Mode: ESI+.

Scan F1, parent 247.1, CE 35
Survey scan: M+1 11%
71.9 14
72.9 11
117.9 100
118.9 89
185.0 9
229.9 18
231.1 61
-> Best ion formula, uncertain: C10H19N2O5+. This spectrum alone may not be enough to confirm it. Retention 27.5 min.

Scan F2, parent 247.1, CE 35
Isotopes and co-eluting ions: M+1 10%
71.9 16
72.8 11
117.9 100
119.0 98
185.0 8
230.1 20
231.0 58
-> Best ion formula, uncertain: C10H19N2O5+. This spectrum alone may not be enough to confirm it. Retention 27.3 min.

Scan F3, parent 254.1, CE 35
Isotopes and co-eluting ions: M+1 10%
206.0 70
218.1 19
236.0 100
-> Best ion formula, uncertain: C12H16NO5+. This spectrum alone may not be enough to confirm it. Retention 25.9 min.

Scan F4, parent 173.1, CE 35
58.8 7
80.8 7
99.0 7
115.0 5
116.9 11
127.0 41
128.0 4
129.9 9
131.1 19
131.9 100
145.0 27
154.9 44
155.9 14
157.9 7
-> Best ion formula, uncertain: C8H17N2O2+. This spectrum alone may not be enough to confirm it. Retention 24.0 min.

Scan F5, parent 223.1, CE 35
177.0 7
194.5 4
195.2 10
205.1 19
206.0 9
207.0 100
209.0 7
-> Best ion formula, uncertain: C11H15N2O3+. This spectrum alone may not be enough to confirm it. Retention 24.5 min.

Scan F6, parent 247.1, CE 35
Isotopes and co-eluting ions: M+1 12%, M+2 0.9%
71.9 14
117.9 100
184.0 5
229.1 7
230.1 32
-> Best ion formula, uncertain: C10H19N2O5+. This spectrum alone may not be enough to confirm it. Retention 27.7 min.

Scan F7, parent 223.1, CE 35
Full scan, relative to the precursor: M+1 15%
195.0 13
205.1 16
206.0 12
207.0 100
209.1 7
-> Best ion formula, uncertain: C11H15N2O3+. This spectrum alone may not be enough to confirm it. Retention 24.5 min.

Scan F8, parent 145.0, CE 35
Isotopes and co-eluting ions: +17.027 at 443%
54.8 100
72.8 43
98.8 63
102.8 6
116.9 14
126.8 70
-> Best ion formula, uncertain: C6H9O2S+. This spectrum alone may not be enough to confirm it. Retention 27.3 min.

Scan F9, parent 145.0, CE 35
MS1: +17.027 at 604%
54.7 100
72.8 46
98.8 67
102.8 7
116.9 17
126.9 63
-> Best ion formula, uncertain: C6H9O2S+. This spectrum alone may not be enough to confirm it. Retention 27.4 min.

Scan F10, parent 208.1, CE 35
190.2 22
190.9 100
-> Best ion formula, uncertain: C7H14NO4S+. This spectrum alone may not be enough to confirm it. Retention 23.5 min.

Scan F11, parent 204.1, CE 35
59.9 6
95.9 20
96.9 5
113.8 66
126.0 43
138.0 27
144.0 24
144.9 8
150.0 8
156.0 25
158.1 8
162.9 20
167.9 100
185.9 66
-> Best ion formula, uncertain: C8H14NO5+. This spectrum alone may not be enough to confirm it. Retention 26.3 min.

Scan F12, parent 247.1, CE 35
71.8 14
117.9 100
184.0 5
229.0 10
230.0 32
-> Best ion formula, uncertain: C10H19N2O5+. This spectrum alone may not be enough to confirm it. Retention 27.2 min.

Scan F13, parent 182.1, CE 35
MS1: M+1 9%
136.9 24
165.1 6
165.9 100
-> Best ion formula, uncertain: C9H12NO3+. This spectrum alone may not be enough to confirm it. Retention 24.4 min.

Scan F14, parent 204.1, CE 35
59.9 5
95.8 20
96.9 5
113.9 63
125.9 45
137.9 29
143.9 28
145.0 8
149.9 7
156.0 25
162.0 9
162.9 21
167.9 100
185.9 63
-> Best ion formula, uncertain: C8H14NO5+. This spectrum alone may not be enough to confirm it. Retention 26.9 min.

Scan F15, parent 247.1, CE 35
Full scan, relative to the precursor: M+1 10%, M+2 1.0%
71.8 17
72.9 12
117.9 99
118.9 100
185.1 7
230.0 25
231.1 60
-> Best ion formula, uncertain: C10H19N2O5+. This spectrum alone may not be enough to confirm it. Retention 27.4 min.

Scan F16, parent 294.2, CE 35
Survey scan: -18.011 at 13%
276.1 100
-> Best ion formula, uncertain: C12H24NO7+. This spectrum alone may not be enough to confirm it. Retention 24.1 min.

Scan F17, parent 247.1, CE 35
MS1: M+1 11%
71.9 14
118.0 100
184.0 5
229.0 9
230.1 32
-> Best ion formula, uncertain: C10H19N2O5+. This spectrum alone may not be enough to confirm it. Retention 27.2 min.

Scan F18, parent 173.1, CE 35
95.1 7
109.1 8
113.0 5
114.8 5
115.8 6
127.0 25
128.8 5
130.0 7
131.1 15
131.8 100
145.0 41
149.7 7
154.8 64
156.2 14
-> Best ion formula, uncertain: C8H17N2O2+. This spectrum alone may not be enough to confirm it. Retention 24.7 min.

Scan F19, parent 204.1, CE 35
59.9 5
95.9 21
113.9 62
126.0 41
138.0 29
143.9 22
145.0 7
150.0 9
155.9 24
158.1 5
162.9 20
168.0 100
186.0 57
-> Best ion formula, uncertain: C8H14NO5+. This spectrum alone may not be enough to confirm it. Retention 25.8 min.

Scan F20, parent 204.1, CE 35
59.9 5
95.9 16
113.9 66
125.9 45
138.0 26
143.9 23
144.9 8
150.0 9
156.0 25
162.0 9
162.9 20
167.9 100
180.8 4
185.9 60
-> Best ion formula, uncertain: C8H14NO5+. This spectrum alone may not be enough to confirm it. Retention 26.8 min.

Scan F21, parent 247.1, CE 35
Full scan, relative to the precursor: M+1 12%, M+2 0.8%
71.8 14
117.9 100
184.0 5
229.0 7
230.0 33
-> Best ion formula, uncertain: C10H19N2O5+. This spectrum alone may not be enough to confirm it. Retention 27.8 min.

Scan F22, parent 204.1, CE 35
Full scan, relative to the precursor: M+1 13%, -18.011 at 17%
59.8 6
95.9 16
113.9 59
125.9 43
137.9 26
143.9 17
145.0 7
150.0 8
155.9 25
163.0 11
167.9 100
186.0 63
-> Best ion formula, uncertain: C8H14NO5+. This spectrum alone may not be enough to confirm it. Retention 23.2 min.

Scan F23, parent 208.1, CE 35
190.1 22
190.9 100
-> Best ion formula, uncertain: C7H14NO4S+. This spectrum alone may not be enough to confirm it. Retention 23.5 min.

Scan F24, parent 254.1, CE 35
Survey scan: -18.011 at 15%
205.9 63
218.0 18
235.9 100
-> Best ion formula, uncertain: C12H16NO5+. This spectrum alone may not be enough to confirm it. Retention 27.1 min.

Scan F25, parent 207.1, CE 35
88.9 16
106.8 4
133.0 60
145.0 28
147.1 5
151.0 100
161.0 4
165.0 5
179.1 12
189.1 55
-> Best ion formula, uncertain: C11H15N2O2+. This spectrum alone may not be enough to confirm it. Retention 29.1 min.

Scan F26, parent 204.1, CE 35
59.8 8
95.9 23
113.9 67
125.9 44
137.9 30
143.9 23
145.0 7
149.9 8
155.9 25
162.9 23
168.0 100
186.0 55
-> Best ion formula, uncertain: C8H14NO5+. This spectrum alone may not be enough to confirm it. Retention 25.8 min.

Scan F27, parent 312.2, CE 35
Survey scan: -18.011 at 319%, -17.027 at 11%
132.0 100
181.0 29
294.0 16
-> Best ion formula, uncertain: C12H26NO8+. This spectrum alone may not be enough to confirm it. Retention 25.0 min.

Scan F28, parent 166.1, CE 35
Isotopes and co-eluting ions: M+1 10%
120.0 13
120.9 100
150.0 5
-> Best ion formula, uncertain: C9H12NO2+. This spectrum alone may not be enough to confirm it. Retention 29.2 min.

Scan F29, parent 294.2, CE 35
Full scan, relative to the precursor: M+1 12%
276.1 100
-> Best ion formula, uncertain: C12H24NO7+. This spectrum alone may not be enough to confirm it. Retention 25.4 min.

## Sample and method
Listed for the study as a whole: Daucus carota, Capsicum annuum, Malus pumila, Brassica oleracea var. italica
MS platform: LTQ-FT (Thermo Fisher Scientific)
Sample metadata: organism: Allium cepa; tissue: peeled bulb; isolate: KDRI2022_SE62_KP012
Study: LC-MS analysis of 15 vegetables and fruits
